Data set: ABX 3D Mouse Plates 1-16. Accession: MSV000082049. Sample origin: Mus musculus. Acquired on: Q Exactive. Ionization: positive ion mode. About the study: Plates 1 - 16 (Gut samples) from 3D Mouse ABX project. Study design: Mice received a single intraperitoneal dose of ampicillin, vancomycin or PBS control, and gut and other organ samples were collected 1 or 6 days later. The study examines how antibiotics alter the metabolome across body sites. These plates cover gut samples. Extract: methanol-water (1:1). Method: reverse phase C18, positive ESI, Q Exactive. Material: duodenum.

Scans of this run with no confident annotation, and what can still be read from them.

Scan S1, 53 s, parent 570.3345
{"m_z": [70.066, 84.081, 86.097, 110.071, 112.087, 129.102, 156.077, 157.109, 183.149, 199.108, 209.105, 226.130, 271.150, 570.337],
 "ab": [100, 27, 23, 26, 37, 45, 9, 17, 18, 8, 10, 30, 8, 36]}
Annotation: Fragments with one fitting formula: 157.109 C6H13N4O+, 156.077 C6H10N3O2+, 112.087 C5H10N3+, 110.071 C5H8N3+, 86.097 C5H12N+, 84.081 C5H10N+, 70.066 C4H8N+. Possible markers: 110.071 (histidine immonium), 86.097 (leucine or isoleucine immonium), 84.081 (lysine or pipecolate immonium). Formula: undetermined. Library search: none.

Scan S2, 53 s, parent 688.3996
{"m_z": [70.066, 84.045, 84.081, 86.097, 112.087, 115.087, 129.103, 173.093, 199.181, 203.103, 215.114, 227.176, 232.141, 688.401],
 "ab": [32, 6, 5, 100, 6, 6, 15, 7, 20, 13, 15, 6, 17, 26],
 "annotation": ["C4H8N+", "C4H6NO+", "C5H10N+", "C5H12N+", "C5H10N3+", "C5H11N2O+", "", "C7H13N2O3+", "C11H23N2O+", "C8H15N2O4+", "C8H15N4O3+", "C12H23N2O2+", "C8H18N5O3+", "C29H54N9O10+ precursor"]}
Annotation: C29H54N9O10+; most likely C29H53N9O10 as [M+H]+. No structure assigned. Confidence 0.79.

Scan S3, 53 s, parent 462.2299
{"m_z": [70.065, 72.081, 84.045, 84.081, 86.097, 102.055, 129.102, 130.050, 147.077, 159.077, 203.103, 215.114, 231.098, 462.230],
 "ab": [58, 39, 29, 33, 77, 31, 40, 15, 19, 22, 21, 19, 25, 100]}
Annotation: Fragments with one fitting formula: 159.077 C6H11N2O3+, 147.077 C5H11N2O3+, 130.050 C5H8NO3+, 102.055 C4H8NO2+, 86.097 C5H12N+, 84.081 C5H10N+, 84.045 C4H6NO+, 72.081 C4H10N+, 70.065 C4H8N+. Possible markers: 86.097 (leucine or isoleucine immonium), 84.081 (lysine or pipecolate immonium), 84.045 (glutamate or glutamine fragment). Formula: undetermined. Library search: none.

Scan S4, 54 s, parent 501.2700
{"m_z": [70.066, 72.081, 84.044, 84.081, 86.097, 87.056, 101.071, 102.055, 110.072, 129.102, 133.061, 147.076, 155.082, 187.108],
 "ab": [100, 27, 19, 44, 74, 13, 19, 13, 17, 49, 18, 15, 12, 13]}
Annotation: Fragments with one fitting formula: 155.082 C7H11N2O2+, 147.076 C5H11N2O3+, 110.072 C5H8N3+, 102.055 C4H8NO2+, 101.071 C4H9N2O+, 87.056 C3H7N2O+, 86.097 C5H12N+, 84.081 C5H10N+, 84.044 C4H6NO+, 72.081 C4H10N+, 70.066 C4H8N+. Possible markers: 110.072 (histidine immonium), 86.097 (leucine or isoleucine immonium), 84.081 (lysine or pipecolate immonium). Formula: undetermined. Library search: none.

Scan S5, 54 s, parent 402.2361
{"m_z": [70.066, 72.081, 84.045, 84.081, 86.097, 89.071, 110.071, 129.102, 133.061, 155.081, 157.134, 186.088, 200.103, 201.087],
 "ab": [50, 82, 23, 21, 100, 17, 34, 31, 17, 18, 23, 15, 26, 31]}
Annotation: Fragments with one fitting formula: 157.134 C8H17N2O+, 155.081 C7H11N2O2+, 110.071 C5H8N3+, 89.071 C3H9N2O+, 86.097 C5H12N+, 84.081 C5H10N+, 84.045 C4H6NO+, 72.081 C4H10N+, 70.066 C4H8N+. Possible markers: 110.071 (histidine immonium), 86.097 (leucine or isoleucine immonium), 84.081 (lysine or pipecolate immonium). Formula: undetermined. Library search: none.

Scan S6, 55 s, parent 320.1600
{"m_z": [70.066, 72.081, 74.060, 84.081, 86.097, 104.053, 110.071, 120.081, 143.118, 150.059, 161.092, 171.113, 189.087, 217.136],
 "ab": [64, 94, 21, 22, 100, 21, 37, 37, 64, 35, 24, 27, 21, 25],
 "annotation": ["C4H8N+", "C4H10N+", "C3H8NO+", "C5H10N+", "C5H12N+", "", "C5H8N3+", "C8H10N+", "C7H15N2O+ loss of C9H7NO3", "", "C6H13N2O3+ loss of C10H9NO", "C8H15N2O2+ loss of C8H7NO2", "C7H13N2O4+ loss of C9H9N", ""]}
Annotation: Ion formula probably C16H22N3O4+. A better scan would help confirm this. Confidence 0.68.

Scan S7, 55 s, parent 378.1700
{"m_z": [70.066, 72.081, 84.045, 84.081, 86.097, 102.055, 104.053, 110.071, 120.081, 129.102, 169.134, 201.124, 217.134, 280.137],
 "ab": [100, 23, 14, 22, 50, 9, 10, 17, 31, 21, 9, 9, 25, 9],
 "annotation": ["C4H8N+", "C4H10N+", "C4H6NO+", "C5H10N+", "C5H12N+", "C4H8NO2+", "C4H10NS+", "C5H8N3+", "C8H10N+", "", "C9H17N2O+", "C9H17N2O3+ loss of C6H11NO3S", "C13H17N2O+ loss of C2H11NO5S", ""]}
Annotation: Ion formula probably C15H28N3O6S+. Confidence 0.69.

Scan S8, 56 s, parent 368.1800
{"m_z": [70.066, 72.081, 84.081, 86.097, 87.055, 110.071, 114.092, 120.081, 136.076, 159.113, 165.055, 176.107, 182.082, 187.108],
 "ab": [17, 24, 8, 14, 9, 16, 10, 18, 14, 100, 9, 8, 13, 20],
 "annotation": ["C4H8N+", "C4H10N+", "C5H10N+", "C5H12N+", "C3H7N2O+", "C5H8N3+", "C6H12NO+", "C8H10N+", "C8H10NO+", "C7H15N2O2+", "C9H9O3+", "C11H14NO+ loss of C6H12N2O5", "C9H12NO3+ loss of C8H14N2O3", "C8H15N2O3+ loss of C9H11NO3"]}
Annotation: Tentatively Ser-Val-Tyr, CC(C)C(NC(=O)C(N)CO)C(=O)NC(Cc1ccc(O)cc1)C(=O)O or a related isomer (C17H25N3O6, [M+H]+). Confidence 0.52.
Candidates for C17H25N3O6 [M+H]+, with the chance of each: 28% Ser-Val-Tyr, CC(C)C(NC(=O)C(N)CO)C(=O)NC(Cc1ccc(O)cc1)C(=O)O; 5% Val-Ser-Tyr, CC(C)C(N)C(=O)NC(CO)C(=O)NC(Cc1ccc(O)cc1)C(=O)O; 67% something else
